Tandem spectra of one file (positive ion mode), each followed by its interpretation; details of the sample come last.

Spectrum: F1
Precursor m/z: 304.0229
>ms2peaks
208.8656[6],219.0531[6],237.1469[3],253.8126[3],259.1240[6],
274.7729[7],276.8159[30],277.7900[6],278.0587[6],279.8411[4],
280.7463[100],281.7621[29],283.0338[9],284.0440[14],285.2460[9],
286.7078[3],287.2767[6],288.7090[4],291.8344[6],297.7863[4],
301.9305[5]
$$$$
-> Likely inorganic or metal-containing ion. RT = 1147 s

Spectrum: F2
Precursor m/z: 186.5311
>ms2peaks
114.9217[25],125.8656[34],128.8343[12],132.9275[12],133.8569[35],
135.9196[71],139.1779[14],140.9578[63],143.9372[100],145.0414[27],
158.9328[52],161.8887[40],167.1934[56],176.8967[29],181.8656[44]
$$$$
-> Likely inorganic or metal-containing ion. RT = 1155 s

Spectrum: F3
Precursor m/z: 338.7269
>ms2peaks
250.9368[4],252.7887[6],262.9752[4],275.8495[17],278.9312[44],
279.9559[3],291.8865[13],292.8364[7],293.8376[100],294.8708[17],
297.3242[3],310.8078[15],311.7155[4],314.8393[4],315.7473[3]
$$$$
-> Likely inorganic or metal-containing ion. RT = 1132 s

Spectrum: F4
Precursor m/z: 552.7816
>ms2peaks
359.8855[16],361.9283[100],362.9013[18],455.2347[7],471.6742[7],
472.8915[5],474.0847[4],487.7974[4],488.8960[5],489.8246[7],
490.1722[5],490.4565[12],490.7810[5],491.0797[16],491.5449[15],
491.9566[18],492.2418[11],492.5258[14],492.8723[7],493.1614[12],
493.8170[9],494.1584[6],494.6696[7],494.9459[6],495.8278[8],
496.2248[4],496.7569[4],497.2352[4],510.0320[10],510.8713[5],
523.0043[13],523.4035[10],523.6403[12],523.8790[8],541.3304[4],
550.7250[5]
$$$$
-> Likely inorganic or metal-containing ion. RT = 1107 s

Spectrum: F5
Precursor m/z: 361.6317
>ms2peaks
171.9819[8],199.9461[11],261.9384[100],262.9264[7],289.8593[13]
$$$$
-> Likely inorganic or metal-containing ion. RT = 1117 s

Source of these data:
Source: Fungi
Acquired on: amaZon X
Preparation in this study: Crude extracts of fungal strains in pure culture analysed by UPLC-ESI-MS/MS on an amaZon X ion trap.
Sample: method: UPLC-ESI-MS/MS, amaZon X; material: crude extract of pure fungal culture; setting: root endosphere isolate
Study: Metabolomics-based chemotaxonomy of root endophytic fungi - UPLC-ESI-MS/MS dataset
